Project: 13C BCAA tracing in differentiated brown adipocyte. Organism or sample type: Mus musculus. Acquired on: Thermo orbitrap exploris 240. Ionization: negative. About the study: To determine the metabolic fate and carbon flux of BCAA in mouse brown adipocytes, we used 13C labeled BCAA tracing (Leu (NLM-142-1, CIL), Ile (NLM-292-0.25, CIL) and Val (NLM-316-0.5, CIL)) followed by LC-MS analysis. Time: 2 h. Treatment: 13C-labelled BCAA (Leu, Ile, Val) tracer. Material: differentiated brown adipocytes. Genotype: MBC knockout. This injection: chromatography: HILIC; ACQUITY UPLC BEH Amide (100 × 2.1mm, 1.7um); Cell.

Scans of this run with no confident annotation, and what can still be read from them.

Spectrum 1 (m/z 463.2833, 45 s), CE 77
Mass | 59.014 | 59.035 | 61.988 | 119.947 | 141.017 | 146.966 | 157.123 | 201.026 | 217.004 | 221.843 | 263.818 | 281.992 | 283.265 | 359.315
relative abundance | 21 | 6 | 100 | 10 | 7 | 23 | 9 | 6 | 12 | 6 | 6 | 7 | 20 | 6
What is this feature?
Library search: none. No confident formula. Small ions: 157.123 C9H17O2-, 59.014 C2H3O2-.

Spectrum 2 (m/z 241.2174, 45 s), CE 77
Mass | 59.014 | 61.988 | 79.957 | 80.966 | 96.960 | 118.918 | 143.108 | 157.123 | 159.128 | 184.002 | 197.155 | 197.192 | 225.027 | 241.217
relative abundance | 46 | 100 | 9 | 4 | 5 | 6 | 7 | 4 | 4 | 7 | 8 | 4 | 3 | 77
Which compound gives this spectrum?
Composition C15H29O2-; not identified further. The spectrum may be mixed.

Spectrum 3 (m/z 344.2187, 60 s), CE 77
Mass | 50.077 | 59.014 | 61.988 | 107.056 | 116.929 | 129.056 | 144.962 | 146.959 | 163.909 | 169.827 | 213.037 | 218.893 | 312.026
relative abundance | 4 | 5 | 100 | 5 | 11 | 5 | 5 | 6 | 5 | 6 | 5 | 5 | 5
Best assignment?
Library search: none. Tentative formulas, best first: C16H30N3O5- (38% of fragment height). Small ions: 129.056 C6H9O3-.
